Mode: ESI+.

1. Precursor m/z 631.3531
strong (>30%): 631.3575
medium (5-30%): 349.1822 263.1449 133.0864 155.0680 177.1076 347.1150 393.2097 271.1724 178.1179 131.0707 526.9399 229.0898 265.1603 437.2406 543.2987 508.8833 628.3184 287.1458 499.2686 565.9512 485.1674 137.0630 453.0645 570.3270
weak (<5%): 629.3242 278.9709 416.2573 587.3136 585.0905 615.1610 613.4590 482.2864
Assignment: Low-mass fragments fit 133.0864 C6H13O3+, 131.0707 C6H11O3+. No confident formula. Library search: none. Elutes at 185 s.

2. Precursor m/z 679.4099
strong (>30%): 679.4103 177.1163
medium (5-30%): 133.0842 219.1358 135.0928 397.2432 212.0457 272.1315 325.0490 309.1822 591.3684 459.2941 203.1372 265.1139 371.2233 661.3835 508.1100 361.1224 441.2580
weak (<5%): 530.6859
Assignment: Best ion formula, uncertain: C30H63O16+. A better scan would help confirm this. Elutes at 195 s.

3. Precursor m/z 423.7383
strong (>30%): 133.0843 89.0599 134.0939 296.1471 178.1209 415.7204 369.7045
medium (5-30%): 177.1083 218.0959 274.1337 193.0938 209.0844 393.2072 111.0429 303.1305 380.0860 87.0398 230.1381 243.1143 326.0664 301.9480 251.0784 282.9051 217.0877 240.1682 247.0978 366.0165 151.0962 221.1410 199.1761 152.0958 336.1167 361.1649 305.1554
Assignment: Losses from the precursor: 3 H2O to 369.7045. Low-mass fragments fit 89.0599 C4H9O2+. No confident formula. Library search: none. Elutes at 201 s.

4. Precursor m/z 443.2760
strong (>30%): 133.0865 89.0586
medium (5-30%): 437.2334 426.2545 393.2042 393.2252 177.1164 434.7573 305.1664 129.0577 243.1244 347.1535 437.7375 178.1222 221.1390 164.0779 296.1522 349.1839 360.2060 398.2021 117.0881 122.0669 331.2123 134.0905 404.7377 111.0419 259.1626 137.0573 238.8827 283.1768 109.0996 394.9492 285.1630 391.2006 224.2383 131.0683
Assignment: Low-mass fragments fit 133.0865 C6H13O3+, 89.0586 C4H9O2+. No confident formula. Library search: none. Elutes at 203 s.

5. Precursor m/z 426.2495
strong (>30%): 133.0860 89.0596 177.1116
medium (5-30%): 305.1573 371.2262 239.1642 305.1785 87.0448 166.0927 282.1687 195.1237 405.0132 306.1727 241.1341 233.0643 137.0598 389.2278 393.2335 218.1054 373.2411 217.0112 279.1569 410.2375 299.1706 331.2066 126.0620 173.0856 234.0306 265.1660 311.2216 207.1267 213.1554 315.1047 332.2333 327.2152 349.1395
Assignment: Low-mass fragments fit 89.0596 C4H9O2+, 87.0448 C4H7O2+. No confident formula. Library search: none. Elutes at 203 s.

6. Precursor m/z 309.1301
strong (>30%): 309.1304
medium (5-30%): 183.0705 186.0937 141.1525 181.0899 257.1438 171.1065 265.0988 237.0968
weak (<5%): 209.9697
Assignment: Best ion formula, uncertain: C14H22NaO6+. Another ion of the same compound would help confirm this. Elutes at 280 s.

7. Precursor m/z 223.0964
strong (>30%): 177.0546 [C10H9O3+ (C2H6O lost)]
medium (5-30%): 149.0233 [C8H5O3+ (C4H10O lost)] 178.0563 171.9691
Assignment: Likely Diethyl phthalate, CCOC(=O)c1ccccc1C(=O)OCC (C12H14O4, [M+H]+). Elutes at 283 s.
Structure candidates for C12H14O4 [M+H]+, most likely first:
  Diethyl phthalate, CCOC(=O)c1ccccc1C(=O)OCC, p=80%
  3,3-diethoxy-2-benzofuran-1-one, CCOC1(OCC)OC(=O)c2ccccc21, p=7%
  none of these, p=13%

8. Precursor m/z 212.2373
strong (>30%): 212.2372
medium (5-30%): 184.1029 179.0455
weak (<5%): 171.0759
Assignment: Best ion formula, uncertain: C14H30N+. Elutes at 338 s.

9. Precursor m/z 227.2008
strong (>30%): 209.1903 [C14H25O+ (H2O lost)] 191.1826
medium (5-30%): 227.2042 93.0735 98.1052 136.1186 169.1956 [C12H25+ (C2H2O2 lost)] 155.1202 140.1161 97.0663 125.1324 [C9H17+] 95.0832
Assignment: Tentatively delta-Tetradecalactone, CCCCCCCCCC1CCCC(=O)O1 or a related isomer (C14H26O2, [M+H]+). Likely class: Lactones. Elutes at 391 s.
Structure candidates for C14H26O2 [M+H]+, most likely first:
  delta-Tetradecalactone, CCCCCCCCCC1CCCC(=O)O1, p=36%
  5-(5-methylnonyl)oxolan-2-one, CCCCC(C)CCCCC1CCC(=O)O1, p=6%
  none of these, p=58%

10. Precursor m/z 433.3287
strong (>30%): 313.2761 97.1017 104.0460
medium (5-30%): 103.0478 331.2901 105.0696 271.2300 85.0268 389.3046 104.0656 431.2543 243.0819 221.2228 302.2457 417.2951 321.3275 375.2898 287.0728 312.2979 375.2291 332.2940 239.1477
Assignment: Low-mass fragments fit 105.0696 C8H9+, 97.1017 C7H13+. No confident formula. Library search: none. Elutes at 428 s.

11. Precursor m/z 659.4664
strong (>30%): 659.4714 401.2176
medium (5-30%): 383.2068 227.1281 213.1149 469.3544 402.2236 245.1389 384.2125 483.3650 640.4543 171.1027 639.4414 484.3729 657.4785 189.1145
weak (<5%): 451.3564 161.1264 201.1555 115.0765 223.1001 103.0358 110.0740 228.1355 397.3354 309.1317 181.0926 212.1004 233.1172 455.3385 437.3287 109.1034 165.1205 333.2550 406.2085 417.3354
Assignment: Best ion formula, uncertain: C34H68NaO10+. Another ion of the same compound would help confirm this. Elutes at 479 s.

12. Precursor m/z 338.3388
strong (>30%): 338.3427 [C22H44NO+ (precursor)] 256.2639 [C16H34NO+ (C6H10 lost)]
medium (5-30%): 257.2615 88.0754 [C4H10NO+] 255.1428 261.1779 141.0954
weak (<5%): 249.8784
Assignment: Tentatively N-cyclohexylhexadecanamide, CCCCCCCCCCCCCCCC(=O)NC1CCCCC1 or a related isomer (C22H43NO, [M+H]+). A better scan would help confirm this. Elutes at 489 s.
Structure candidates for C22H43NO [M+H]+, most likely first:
  N-cyclohexylhexadecanamide, CCCCCCCCCCCCCCCC(=O)NC1CCCCC1, p=65%
  none of these, p=35%

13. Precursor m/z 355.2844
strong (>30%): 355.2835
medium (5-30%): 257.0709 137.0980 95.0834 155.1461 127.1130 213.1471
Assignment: Best ion formula, uncertain: C21H39O4+. Elutes at 541 s.

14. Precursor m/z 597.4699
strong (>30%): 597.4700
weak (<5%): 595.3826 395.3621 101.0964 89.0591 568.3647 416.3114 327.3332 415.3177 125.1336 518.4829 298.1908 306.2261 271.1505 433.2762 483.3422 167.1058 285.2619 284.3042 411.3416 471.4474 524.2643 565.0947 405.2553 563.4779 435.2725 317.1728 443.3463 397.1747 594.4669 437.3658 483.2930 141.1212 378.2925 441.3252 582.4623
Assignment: Low-mass fragments fit 125.1336 C9H17+, 89.0591 C4H9O2+. No confident formula. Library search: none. Elutes at 543 s.

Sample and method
Source: Homo sapiens
Acquired on: maXis
Preparation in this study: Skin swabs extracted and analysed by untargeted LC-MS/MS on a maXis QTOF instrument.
Clinical group: psoriasis
Material: skin swab
Project: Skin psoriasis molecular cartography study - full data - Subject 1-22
